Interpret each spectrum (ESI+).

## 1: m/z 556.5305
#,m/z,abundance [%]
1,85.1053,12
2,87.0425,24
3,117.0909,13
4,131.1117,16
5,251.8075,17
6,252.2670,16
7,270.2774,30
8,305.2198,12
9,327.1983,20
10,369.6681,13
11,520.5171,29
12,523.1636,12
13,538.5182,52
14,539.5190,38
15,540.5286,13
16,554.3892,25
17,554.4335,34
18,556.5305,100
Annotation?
Composition C34H70NO4+; not identified further. Some main peaks are unassigned, so the spectrum may be mixed. Eluted at 556 s.

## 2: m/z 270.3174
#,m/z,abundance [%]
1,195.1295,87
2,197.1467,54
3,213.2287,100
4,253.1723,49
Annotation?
Best ion formula, uncertain: C18H40N+. A better scan would help confirm this. Eluted at 561 s.

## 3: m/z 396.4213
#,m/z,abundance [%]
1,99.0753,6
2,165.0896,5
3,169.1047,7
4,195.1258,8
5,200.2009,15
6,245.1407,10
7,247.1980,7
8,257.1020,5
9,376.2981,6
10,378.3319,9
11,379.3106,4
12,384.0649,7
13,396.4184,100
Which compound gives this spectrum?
Best ion formula, uncertain: C26H54NO+. A better scan would help confirm this. Eluted at 561 s.

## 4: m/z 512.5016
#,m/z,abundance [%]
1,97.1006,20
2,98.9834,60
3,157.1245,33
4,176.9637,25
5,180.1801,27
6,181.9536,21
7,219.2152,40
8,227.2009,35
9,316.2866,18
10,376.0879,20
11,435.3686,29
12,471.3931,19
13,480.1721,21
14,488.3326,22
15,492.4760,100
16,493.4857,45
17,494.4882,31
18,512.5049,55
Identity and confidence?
Composition C32H66NO3+; not identified further. A better scan would help confirm this. Some main peaks are unassigned, so the spectrum may be mixed. Eluted at 562 s.

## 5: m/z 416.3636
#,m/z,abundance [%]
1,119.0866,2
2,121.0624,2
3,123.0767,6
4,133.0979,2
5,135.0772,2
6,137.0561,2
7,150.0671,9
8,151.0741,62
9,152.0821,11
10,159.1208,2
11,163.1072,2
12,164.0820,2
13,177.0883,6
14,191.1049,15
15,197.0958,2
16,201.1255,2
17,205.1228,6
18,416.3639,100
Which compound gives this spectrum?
Ranked ion formulas (unconfirmed): C26H46N3O+ (score 0.19, explains 56%). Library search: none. Eluted at 566 s.

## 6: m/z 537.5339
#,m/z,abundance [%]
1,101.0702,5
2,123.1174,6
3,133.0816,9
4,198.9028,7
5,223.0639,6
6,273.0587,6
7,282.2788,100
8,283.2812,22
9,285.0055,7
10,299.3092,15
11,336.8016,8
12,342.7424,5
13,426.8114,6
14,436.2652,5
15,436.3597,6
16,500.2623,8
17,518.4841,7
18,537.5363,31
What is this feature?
Best ion formula, uncertain: C34H69N2O2+. (p = 0.58). Eluted at 566 s.
Annotated peaks: 101.0702 C4H9N2O+; 123.1174 C9H15+; 282.2788 C18H36NO+; 537.5363 C34H69N2O2+ (precursor)
Candidates for C34H68N2O2 [M+H]+, with the chance of each: N-[2-(hexadecanoylamino)ethyl]hexadecanamide, CCCCCCCCCCCCCCCC(=O)NCCNC(=O)CCCCCCCCCCCCCCC: 38%; something else: 62%

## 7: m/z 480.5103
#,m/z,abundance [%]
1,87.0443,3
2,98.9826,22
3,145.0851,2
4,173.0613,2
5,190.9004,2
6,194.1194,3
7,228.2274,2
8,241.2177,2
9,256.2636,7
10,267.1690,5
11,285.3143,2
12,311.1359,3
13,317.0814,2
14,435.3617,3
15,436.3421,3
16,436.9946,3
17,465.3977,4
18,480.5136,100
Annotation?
Best ion formula, uncertain: C32H66NO+. A better scan would help confirm this. Eluted at 567 s.

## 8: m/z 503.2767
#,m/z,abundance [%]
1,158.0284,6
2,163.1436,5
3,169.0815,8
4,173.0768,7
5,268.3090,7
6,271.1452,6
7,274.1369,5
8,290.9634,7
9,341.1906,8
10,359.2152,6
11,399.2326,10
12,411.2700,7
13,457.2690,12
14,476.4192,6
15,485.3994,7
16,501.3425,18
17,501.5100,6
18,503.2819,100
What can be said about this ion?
Losses from the precursor: CH2O2 to 457.2690. Low-mass fragments fit 163.1436 C7H19N2O2+. No confident formula. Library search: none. Eluted at 571 s.

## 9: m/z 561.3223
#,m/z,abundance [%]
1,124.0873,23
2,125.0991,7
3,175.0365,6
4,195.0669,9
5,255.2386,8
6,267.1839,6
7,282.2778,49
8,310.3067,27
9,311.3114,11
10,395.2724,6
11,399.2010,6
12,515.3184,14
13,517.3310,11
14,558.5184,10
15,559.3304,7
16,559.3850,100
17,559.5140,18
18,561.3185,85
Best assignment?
Losses from the precursor: CO2 to 517.3310, CH2O2 to 515.3184. No confident formula. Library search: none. Eluted at 573 s.

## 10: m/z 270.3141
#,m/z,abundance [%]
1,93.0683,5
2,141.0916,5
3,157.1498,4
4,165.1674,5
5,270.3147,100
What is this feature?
Best ion formula, uncertain: C18H40N+. A better scan would help confirm this. Eluted at 577 s.

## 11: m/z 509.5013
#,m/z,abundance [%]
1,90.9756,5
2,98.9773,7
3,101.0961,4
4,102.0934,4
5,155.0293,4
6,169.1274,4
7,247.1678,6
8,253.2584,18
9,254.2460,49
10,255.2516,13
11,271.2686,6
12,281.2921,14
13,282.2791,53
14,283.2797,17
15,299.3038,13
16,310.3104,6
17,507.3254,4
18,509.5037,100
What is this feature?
Best ion formula, uncertain: C32H65N2O2+. A better scan would help confirm this. (p = 0.76). Eluted at 580 s.
Annotated peaks: 101.0961 C6H13O+; 254.2460 C16H32NO+; 282.2791 C18H36NO+; 299.3038 C18H39N2O+; 310.3104 C20H40NO+; 509.5037 C32H65N2O2+ (precursor)

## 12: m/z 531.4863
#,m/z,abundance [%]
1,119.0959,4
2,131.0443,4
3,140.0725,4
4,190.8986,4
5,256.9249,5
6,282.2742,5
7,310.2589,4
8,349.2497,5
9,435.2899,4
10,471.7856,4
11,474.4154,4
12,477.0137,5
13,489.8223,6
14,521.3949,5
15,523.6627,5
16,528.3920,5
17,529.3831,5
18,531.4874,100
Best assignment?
Composition C32H64N2NaO2+; not identified further. Another ion of the same compound would help confirm this. Eluted at 581 s.

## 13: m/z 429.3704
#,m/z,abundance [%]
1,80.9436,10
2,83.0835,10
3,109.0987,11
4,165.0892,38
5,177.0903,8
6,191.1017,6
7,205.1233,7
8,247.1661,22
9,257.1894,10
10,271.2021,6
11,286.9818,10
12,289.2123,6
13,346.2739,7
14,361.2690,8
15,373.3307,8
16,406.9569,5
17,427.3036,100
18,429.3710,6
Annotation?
Composition C29H49O2+; not identified further. A better scan would help confirm this. Some main peaks are unassigned, so the spectrum may be mixed. Eluted at 581 s.

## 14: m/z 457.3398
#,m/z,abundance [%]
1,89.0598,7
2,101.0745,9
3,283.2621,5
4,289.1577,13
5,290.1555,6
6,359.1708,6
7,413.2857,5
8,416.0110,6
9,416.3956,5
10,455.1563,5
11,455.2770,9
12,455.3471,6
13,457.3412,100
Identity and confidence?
Best ion formula, uncertain: C28H45N2O3+. A better scan would help confirm this. Eluted at 581 s.

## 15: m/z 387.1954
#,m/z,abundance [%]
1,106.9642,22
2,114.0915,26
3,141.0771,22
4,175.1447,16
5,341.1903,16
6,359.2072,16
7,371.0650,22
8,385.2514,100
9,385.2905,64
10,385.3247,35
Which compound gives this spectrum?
Losses from the precursor: CH2O2 to 341.1903. Low-mass fragments fit 114.0915 C6H12NO+. No confident formula. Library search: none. Eluted at 581 s.

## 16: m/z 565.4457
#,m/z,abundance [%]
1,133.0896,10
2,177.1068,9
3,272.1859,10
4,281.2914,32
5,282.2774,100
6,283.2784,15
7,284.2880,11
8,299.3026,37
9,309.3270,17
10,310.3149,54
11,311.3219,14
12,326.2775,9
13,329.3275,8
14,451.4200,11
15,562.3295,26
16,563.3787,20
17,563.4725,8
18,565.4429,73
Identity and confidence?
Best ion formula, uncertain: C32H62NaO6+. Another ion of the same compound would help confirm this. Some main peaks are unassigned, so the spectrum may be mixed. Eluted at 583 s.

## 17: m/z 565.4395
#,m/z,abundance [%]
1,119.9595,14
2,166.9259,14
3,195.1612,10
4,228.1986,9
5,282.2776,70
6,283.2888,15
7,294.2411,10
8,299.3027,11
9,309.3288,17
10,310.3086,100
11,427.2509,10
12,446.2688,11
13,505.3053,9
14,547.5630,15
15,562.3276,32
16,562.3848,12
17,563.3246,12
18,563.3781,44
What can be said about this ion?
Best ion formula, uncertain: C32H62NaO6+. Another ion of the same compound would help confirm this. Some main peaks are unassigned, so the spectrum may be mixed. Eluted at 585 s.

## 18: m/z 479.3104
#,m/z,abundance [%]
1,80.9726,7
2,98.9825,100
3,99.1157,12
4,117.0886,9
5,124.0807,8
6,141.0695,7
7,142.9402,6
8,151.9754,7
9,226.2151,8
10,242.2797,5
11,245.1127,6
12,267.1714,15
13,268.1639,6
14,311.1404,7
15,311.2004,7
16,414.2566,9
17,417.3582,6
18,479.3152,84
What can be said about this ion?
Best ion formula, uncertain: C24H48O7P+. A better scan would help confirm this. Eluted at 587 s.

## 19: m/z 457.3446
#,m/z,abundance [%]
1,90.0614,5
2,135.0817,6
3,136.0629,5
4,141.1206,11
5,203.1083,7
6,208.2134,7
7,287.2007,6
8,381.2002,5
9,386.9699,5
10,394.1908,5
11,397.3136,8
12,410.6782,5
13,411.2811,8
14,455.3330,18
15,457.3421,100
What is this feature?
Best ion formula, uncertain: C28H45N2O3+. A better scan would help confirm this. Eluted at 591 s.

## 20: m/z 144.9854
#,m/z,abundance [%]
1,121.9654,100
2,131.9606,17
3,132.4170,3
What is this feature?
Best ion formula, uncertain: C5H2N2NaS+. Some main peaks are unassigned, so the spectrum may be mixed. Eluted at 605 s.

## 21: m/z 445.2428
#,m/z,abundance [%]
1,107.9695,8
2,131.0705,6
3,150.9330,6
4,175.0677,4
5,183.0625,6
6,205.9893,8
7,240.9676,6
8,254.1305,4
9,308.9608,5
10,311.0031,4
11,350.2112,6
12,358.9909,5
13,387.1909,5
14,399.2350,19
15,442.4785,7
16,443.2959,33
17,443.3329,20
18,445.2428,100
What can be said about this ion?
Losses from the precursor: CH2O2 to 399.2350. Low-mass fragments fit 131.0705 C6H11O3+. No confident formula. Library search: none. Eluted at 609 s.

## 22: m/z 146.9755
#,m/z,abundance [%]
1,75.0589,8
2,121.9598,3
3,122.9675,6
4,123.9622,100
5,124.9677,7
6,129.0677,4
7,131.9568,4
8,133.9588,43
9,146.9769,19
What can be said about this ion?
Reads as inorganic or metal-containing ion. (p = 0.80). Eluted at 610 s.

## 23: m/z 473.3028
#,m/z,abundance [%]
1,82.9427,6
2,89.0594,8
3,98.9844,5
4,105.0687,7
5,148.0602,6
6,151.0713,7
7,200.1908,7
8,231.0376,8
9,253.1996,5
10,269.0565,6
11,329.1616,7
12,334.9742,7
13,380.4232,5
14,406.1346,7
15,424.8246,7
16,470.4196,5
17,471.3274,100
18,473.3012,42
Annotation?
Best ion formula, uncertain: C25H46O6P+. Some main peaks are unassigned, so the spectrum may be mixed. Eluted at 610 s.

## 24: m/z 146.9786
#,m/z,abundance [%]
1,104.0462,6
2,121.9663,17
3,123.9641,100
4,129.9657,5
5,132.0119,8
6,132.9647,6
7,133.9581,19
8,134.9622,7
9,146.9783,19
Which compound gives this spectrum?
Reads as inorganic or metal-containing ion. (p = 0.80). Eluted at 611 s.

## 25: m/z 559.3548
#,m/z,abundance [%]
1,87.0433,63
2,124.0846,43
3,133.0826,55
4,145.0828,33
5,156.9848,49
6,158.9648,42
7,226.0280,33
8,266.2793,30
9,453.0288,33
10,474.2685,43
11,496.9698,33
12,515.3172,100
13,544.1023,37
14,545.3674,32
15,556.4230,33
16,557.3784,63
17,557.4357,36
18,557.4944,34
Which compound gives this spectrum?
Low-mass fragments fit 87.0433 C4H7O2+. No confident formula. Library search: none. Eluted at 611 s.

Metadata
Species: Homo sapiens
Acquired on: maXis
Study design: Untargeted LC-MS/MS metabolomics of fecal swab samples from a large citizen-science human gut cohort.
Material: feces
Clinical group: unhealthy (not otherwise specified)
Extract: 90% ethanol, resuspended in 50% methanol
Data set: AmericanGut3K dataset
Repository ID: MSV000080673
